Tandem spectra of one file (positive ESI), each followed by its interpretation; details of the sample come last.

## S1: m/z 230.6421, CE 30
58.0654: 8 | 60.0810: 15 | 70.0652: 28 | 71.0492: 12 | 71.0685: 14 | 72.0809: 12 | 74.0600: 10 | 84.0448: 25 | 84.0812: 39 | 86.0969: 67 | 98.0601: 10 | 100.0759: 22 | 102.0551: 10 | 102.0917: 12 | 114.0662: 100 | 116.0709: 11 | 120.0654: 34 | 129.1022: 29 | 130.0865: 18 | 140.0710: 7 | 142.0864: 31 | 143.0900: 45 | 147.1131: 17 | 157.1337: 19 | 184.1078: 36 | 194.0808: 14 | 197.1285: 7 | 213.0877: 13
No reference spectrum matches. No confident formula. The spectrum may be mixed. Retention 1.5 min.

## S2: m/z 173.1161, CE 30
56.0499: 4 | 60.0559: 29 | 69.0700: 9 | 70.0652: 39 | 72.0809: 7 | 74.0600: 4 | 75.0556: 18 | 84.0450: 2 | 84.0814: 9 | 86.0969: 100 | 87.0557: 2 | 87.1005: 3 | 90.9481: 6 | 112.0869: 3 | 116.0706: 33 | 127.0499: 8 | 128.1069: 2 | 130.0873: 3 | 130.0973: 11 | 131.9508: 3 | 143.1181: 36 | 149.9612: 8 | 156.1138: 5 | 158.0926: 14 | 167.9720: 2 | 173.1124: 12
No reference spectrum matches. No confident formula. Low-mass fragments fit 158.0926 C6H12N3O2+, 143.1181 C7H15N2O+, 130.0973 C5H12N3O+, 116.0706 C5H10NO2+, 69.0700 C5H9+. Retention 1.6 min.

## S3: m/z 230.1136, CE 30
60.0447: 4 [C2H6NO+ loss of C7H10N2O3] | 60.0810: 8 [C3H10N+ loss of C6H6N2O4] | 69.0335: 5 [C4H5O+ loss of C5H11N3O3] | 70.0652: 16 [C4H8N+ loss of C5H8N2O4] | 71.0491: 5 [C4H7O+ loss of C5H9N3O3] | 71.0686: 6 | 72.0808: 24 [C4H10N+ loss of C5H6N2O4] | 84.0449: 3 [C4H6NO+ loss of C5H10N2O3] | 84.0813: 16 [C5H10N+ loss of C4H6N2O4] | 86.0605: 34 [C4H8NO+ loss of C5H8N2O3] | 86.0969: 10 [C5H12N+ loss of C4H4N2O4] | 97.0286: 9 [C5H5O2+ loss of C4H11N3O2] | 98.0603: 33 [C5H8NO+ loss of C4H8N2O3] | 100.0758: 7 [C5H10NO+ loss of C4H6N2O3] | 102.0914: 6 [C5H12NO+ loss of C4H4N2O3] | 109.0285: 6 [C6H5O2+ loss of C3H11N3O2] | 114.0662: 45 [C4H8N3O+ loss of C5H8O3] | 116.0707: 3 | 129.1023: 13 [C6H13N2O+ loss of C3H3NO3] | 130.0866: 6 [C6H12NO2+ loss of C3H4N2O2] | 142.0864: 16 [C7H12NO2+ loss of C2H4N2O2] | 143.0899: 26 | 147.1130: 5 [C6H15N2O2+ loss of C3HNO2] | 182.0812: 26 | 184.1084: 18 [C8H14N3O2+ loss of CH2O2] | 194.0813: 79 | 212.0917: 30 | 230.1176: 100
Tentative composition C9H16N3O4+. Another ion of the same compound would help confirm this. Confidence 0.83. The spectrum may be mixed. Retention 1.6 min.

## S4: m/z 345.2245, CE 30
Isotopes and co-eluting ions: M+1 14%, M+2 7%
60.0559: 4 | 70.0652: 14 [C4H8N+] | 72.0807: 5 [C4H10N+] | 74.0601: 3 [C3H8NO+] | 75.0554: 3 [C2H7N2O+] | 84.0812: 12 [C5H10N+] | 86.0970: 9 [C5H12N+] | 110.0712: 3 [C5H8N3+] | 112.0869: 3 [C5H10N3+] | 115.0864: 2 [C5H11N2O+] | 116.0705: 16 [C5H10NO2+] | 129.1022: 5 [C6H13N2O+] | 130.0863: 3 [C6H12NO2+] | 143.1180: 24 [C7H15N2O+] | 158.0932: 5 [C6H12N3O2+ loss of C8H17N3O2] | 159.1131: 4 [C7H15N2O2+ loss of C7H14N4O2] | 171.1127: 3 [C8H15N2O2+ loss of C6H14N4O2] | 173.0919: 3 [C7H13N2O3+ loss of C7H16N4O] | 175.1190: 18 [C6H15N4O2+ loss of C8H14N2O2] | 187.1080: 3 [C8H15N2O3+ loss of C6H14N4O] | 188.1029: 3 [C7H14N3O3+ loss of C7H15N3O] | 230.1136: 4 [C9H16N3O4+ loss of C5H13N3] | 240.1340: 3 [C11H18N3O3+ loss of C3H11N3O] | 297.1460: 3 | 310.1894: 4 | 327.1270: 3 | 328.1969: 2 | 345.2244: 100 [precursor]
[M+H]+ of C14H28N6O4; a weak lead is Gly-Ile-Arg, CCC(C)C(NC(=O)CN)C(=O)NC(CCCN=C(N)N)C(=O)O or something close to it. Class: Polypeptides. Confidence 0.51. Retention 1.6 min.

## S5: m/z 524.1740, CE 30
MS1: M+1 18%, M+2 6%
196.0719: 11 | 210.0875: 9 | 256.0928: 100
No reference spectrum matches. Candidate ion formulas, none certain: C19H30N3O14+ (score 0.17, explains 100%). Retention 1.6 min.

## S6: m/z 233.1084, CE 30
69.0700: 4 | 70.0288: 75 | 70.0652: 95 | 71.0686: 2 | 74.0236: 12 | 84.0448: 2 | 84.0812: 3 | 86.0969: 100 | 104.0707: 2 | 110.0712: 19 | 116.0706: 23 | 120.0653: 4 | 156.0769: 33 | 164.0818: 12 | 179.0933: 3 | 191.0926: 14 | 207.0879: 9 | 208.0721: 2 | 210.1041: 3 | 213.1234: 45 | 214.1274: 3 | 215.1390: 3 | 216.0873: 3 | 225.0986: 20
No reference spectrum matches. No confident formula. Low-mass fragments fit 156.0769 C6H10N3O2+, 116.0706 C5H10NO2+, 110.0712 C5H8N3+, 86.0969 C5H12N+, 74.0236 C2H4NO2+, 70.0652 C4H8N+, 70.0288 C3H4NO+. The spectrum may be mixed. Retention 1.6 min.

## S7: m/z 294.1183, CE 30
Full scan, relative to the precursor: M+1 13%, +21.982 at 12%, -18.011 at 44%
70.0652: 12 [C4H8N+] | 72.0808: 10 [C4H10N+] | 84.0449: 12 [C4H6NO+] | 84.0813: 12 [C5H10N+] | 86.0969: 28 [C5H12N+] | 96.0447: 4 [C5H6NO+ loss of C6H14O7] | 97.0288: 4 | 98.0604: 6 [C5H8NO+ loss of C6H12O7] | 98.0965: 3 | 116.0704: 3 | 126.0550: 33 [C6H8NO2+ loss of C5H12O6] | 127.0393: 6 [C6H7O3+ loss of C5H13NO5] | 129.1022: 8 | 132.1019: 11 [C6H14NO2+ loss of C5H6O6] | 138.0551: 100 [C7H8NO2+ loss of C4H12O6] | 144.0658: 22 [C6H10NO3+ loss of C5H10O5] | 144.1018: 9 [C7H14NO2+ loss of C4H6O6] | 168.0657: 28 [C8H10NO3+ loss of C3H10O5] | 186.0762: 33 [C8H12NO4+ loss of C3H8O4] | 206.1177: 8 | 210.1130: 3 | 212.1284: 8 | 230.1389: 39 | 248.1493: 15 | 258.1337: 28 | 276.1082: 36 [C11H18NO7+ loss of H2O] | 276.1447: 97 | 277.1923: 3
Tentatively N-Acetylmuramic Acid, CC(=O)NC1C(O)OC(CO)C(O)C1OC(C)C(=O)O (C11H19NO8, [M+H]+). Class: Organooxygen compounds. Confidence 0.60. Retention 1.7 min.
Ranked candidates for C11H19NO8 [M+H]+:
67% N-Acetylmuramic Acid, CC(=O)NC1C(O)OC(CO)C(O)C1OC(C)C(=O)O
33% not listed

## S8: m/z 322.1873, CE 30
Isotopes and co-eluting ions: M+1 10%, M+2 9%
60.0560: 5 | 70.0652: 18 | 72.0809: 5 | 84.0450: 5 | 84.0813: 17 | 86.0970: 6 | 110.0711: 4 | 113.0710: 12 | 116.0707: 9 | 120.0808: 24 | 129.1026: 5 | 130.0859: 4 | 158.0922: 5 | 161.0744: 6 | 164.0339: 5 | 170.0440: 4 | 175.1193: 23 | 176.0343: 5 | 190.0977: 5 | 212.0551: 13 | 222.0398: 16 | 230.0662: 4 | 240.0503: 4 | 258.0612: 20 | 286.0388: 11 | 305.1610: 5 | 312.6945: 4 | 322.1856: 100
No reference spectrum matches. No confident formula. Neutral losses: NH3 to 305.1610. Low-mass fragments fit 158.0922 C6H12N3O2+, 129.1026 C6H13N2O+, 120.0808 C8H10N+, 116.0707 C5H10NO2+, 113.0710 C5H9N2O+, 110.0711 C5H8N3+, 86.0970 C5H12N+, 84.0813 C5H10N+, 84.0450 C4H6NO+, 72.0809 C4H10N+, 70.0652 C4H8N+. Retention 1.7 min.

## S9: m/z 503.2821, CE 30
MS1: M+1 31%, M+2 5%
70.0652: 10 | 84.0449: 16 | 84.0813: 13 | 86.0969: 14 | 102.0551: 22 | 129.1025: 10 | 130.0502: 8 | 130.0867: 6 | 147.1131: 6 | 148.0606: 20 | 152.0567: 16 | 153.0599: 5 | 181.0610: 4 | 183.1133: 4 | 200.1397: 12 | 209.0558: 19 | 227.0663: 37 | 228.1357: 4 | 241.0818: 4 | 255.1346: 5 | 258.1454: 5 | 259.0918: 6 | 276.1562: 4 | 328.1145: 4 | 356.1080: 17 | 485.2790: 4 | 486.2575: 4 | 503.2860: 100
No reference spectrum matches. No confident formula. Low-mass fragments fit 148.0606 C5H10NO4+, 147.1131 C6H15N2O2+, 130.0867 C6H12NO2+, 130.0502 C5H8NO3+, 129.1025 C6H13N2O+, 102.0551 C4H8NO2+, 86.0969 C5H12N+, 84.0813 C5H10N+, 84.0449 C4H6NO+, 70.0652 C4H8N+. Retention 1.7 min.

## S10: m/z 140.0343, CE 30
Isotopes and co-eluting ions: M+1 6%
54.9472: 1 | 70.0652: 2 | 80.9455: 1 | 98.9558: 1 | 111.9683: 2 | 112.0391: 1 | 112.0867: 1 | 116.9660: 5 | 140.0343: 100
Tentative composition C6H6NO3+. The call may need more than this one scan. Retention 1.8 min.

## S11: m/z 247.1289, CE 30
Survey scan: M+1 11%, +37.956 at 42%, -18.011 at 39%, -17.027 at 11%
72.0808: 32 [C4H10N+ loss of C6H9NO5] | 84.0449: 30 [C4H6NO+ loss of C6H13NO4] | 102.0551: 9 [C4H8NO2+ loss of C6H11NO3] | 118.0862: 33 [C5H12NO2+ loss of C5H7NO3] | 132.0294: 3 | 138.0912: 3 | 155.1180: 4 | 183.1130: 74 [C9H15N2O2+ loss of CH2O2 + H2O] | 184.0968: 3 | 201.1235: 13 [C9H17N2O3+ loss of CH2O2] | 211.1079: 7 [C10H15N2O3+ loss of 2 H2O] | 229.1184: 100 [C10H17N2O4+ loss of H2O] | 247.1294: 6 [precursor]
[M+H]+ of C10H18N2O5; a weak lead is H-glu-val-oh, CC(C)C(NC(=O)C(N)CCC(=O)O)C(=O)O or something close to it. Class: Carboxylic acids and derivatives. Confidence 0.65. Retention 1.8 min.
Ranked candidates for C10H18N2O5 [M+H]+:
65% H-glu-val-oh, CC(C)C(NC(=O)C(N)CCC(=O)O)C(=O)O
4% gamma-glutamylvaline, CC(C)C(NC(=O)CCC(N)C(=O)O)C(=O)O
31% not listed

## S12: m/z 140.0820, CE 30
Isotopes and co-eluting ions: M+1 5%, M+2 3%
70.0652: 18 [C4H8N+ loss of C2H2N2O] | 71.0603: 1 [C3H7N2+ loss of C3H3NO] | 80.9457: 1 | 111.9683: 1 | 112.0869: 9 [C5H10N3+ loss of CO] | 116.9657: 3 | 140.0819: 100 [precursor]
Ion C6H10N3O+, likely [M+H]+ of C6H9N3O; structure open. Confidence 0.83. Retention 1.8 min.

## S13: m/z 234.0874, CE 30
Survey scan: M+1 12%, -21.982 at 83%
68.0495: 7 [C4H6N+ loss of C7H6N2O3] | 70.0288: 11 [C3H4NO+ loss of C8H8N2O2] | 70.0652: 22 [C4H8N+ loss of C7H4N2O3] | 72.0808: 7 | 74.0236: 5 [C2H4NO2+ loss of C9H8N2O] | 80.0498: 5 [C5H6N+ loss of C6H6N2O3] | 84.0812: 9 | 86.0605: 20 [C4H8NO+ loss of C7H4N2O2] | 86.0968: 5 | 95.0607: 49 [C5H7N2+ loss of C6H5NO3] | 102.0552: 4 | 116.0705: 10 | 118.0649: 4 | 129.1022: 4 | 135.0919: 4 [C8H11N2+ loss of C3HNO3] | 142.1231: 5 | 145.0760: 4 [C9H9N2+ loss of C2H3NO3] | 156.0769: 4 | 160.0870: 16 [C9H10N3+ loss of C2H2O3] | 162.1027: 100 [C9H12N3+ loss of C2O3] | 170.1178: 4 | 188.0219: 4 | 188.0804: 10 | 188.1281: 42 | 206.0924: 32 [C10H12N3O2+ loss of CO] | 216.0546: 4 | 216.0783: 13 | 234.0880: 41 [precursor]
Ion C11H12N3O3+, likely [M+H]+ of C11H11N3O3; structure open. Class: Carboxylic acids and derivatives. Confidence 0.75. Retention 1.9 min.
Ranked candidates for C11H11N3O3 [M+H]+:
19% O=Cc1cccn1C(Cc1cnc[nH]1)C(=O)O (in silico)
81% not listed

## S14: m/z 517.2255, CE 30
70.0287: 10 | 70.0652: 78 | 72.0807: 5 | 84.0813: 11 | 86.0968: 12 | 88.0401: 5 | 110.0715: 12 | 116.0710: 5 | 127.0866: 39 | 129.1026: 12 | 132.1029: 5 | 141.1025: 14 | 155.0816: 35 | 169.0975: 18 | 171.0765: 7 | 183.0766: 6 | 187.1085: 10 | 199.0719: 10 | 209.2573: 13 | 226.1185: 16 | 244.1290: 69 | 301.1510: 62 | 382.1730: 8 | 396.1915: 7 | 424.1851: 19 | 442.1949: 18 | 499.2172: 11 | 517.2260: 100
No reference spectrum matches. No confident formula. Neutral losses: C2H5NO2 to 442.1949. Low-mass fragments fit 171.0765 C7H11N2O3+, 169.0975 C8H13N2O2+, 155.0816 C7H11N2O2+, 141.1025 C7H13N2O+, 129.1026 C6H13N2O+, 127.0866 C6H11N2O+, 116.0710 C5H10NO2+, 110.0715 C5H8N3+, 86.0968 C5H12N+, 84.0813 C5H10N+, 72.0807 C4H10N+, 70.0652 C4H8N+, 70.0287 C3H4NO+. Retention 1.9 min.

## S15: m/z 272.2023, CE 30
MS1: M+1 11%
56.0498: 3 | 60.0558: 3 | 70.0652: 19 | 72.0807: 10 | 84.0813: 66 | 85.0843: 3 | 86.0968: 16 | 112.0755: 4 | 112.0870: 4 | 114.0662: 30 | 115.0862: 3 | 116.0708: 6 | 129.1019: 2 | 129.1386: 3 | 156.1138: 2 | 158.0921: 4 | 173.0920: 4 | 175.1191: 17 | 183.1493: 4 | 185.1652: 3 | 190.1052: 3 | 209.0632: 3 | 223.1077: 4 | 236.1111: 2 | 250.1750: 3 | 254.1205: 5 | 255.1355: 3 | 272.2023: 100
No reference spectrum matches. No confident formula. Low-mass fragments fit 112.0755 C6H10NO+, 86.0968 C5H12N+, 84.0813 C5H10N+, 72.0807 C4H10N+, 70.0652 C4H8N+. Retention 1.9 min.

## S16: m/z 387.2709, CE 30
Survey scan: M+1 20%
60.0447: 1 [C2H6NO+] | 60.0558: 3 | 70.0285: 1 [C3H4NO+] | 70.0652: 9 [C4H8N+] | 72.0807: 10 [C4H10N+] | 74.0598: 1 [C3H8NO+] | 84.0449: 1 [C4H6NO+] | 84.0812: 7 [C5H10N+] | 86.0969: 17 [C5H12N+] | 110.0712: 1 [C5H8N3+] | 112.0869: 2 [C5H10N3+] | 115.0866: 2 [C5H11N2O+] | 116.0706: 6 [C5H10NO2+] | 129.1020: 1 [C6H13N2O+] | 130.0860: 2 [C6H12NO2+] | 142.0978: 4 [C6H12N3O+] | 158.0930: 5 [C6H12N3O2+] | 175.1193: 22 [C6H15N4O2+] | 185.1651: 12 [C10H21N2O+] | 213.1608: 2 [C11H21N2O2+ loss of C6H14N4O2] | 226.1183: 2 [C10H16N3O3+ loss of C7H19N3O] | 240.1302: 1 | 257.1608: 4 [C11H21N4O3+ loss of C6H14N2O] | 278.1689: 1 | 323.1476: 2 | 352.2354: 1 [C17H30N5O3+ loss of H2O + NH3] | 370.2453: 1 [C17H32N5O4+ loss of NH3] | 387.2716: 100 [precursor]
[M+H]+ of C17H34N6O4; a weak lead is VIR, CCC(C)C(NC(=O)C(N)C(C)C)C(=O)NC(CCCN=C(N)N)C(=O)O or something close to it. Class: Polypeptides. Confidence 0.52. Retention 1.9 min.
Ranked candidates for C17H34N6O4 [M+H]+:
18% VIR, CCC(C)C(NC(=O)C(N)C(C)C)C(=O)NC(CCCN=C(N)N)C(=O)O
10% valylleucylarginine, CC(C)CC(NC(=O)C(N)C(C)C)C(=O)NC(CCCN=C(N)N)C(=O)O
72% not listed

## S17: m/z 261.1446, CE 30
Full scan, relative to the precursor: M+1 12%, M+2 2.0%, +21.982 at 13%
86.0969: 100 [C5H12N+ loss of C6H9NO5] | 130.0500: 4 | 148.0605: 29 [C5H10NO4+ loss of C6H11NO] | 261.1446: 36 [precursor]
[M+H]+ of C11H20N2O5; probably Leu-Glu, CC(C)CC(N)C(=O)NC(CCC(=O)O)C(=O)O or a near isomer. Class: Carboxylic acids and derivatives. Confidence 0.88. Retention 1.9 min.
Ranked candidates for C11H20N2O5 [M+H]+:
88% Leu-Glu, CC(C)CC(N)C(=O)NC(CCC(=O)O)C(=O)O
12% not listed

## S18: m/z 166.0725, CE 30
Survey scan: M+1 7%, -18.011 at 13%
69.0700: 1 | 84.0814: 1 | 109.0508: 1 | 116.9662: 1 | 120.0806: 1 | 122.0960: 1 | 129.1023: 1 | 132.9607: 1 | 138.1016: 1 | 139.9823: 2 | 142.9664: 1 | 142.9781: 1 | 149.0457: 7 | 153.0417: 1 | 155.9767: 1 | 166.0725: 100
Likely siloxane background ion. Confidence 0.95. Retention 2.0 min.

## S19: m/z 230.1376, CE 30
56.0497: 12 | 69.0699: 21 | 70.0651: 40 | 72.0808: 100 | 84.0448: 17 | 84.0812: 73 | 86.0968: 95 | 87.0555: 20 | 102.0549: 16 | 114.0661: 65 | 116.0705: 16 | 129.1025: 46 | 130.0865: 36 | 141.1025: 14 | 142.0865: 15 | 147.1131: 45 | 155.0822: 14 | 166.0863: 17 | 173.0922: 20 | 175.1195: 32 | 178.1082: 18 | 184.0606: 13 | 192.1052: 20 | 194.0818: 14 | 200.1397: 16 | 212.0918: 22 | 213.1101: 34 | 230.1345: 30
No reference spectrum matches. No confident formula. Neutral losses: NH3 to 213.1101. Low-mass fragments fit 173.0922 C7H13N2O3+, 155.0822 C7H11N2O2+, 142.0865 C7H12NO2+, 130.0865 C6H12NO2+, 116.0705 C5H10NO2+, 102.0549 C4H8NO2+, 86.0968 C5H12N+, 84.0812 C5H10N+, 84.0448 C4H6NO+, 72.0808 C4H10N+, 70.0651 C4H8N+, 69.0699 C5H9+, 56.0497 C3H6N+. Retention 2.0 min.

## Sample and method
MS platform: Thermo Q Exactive Orbitrap
Preparation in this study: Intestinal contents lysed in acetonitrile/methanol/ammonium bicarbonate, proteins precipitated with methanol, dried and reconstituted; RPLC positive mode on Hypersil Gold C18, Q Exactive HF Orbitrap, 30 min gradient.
Run type: pooled QC
Sample: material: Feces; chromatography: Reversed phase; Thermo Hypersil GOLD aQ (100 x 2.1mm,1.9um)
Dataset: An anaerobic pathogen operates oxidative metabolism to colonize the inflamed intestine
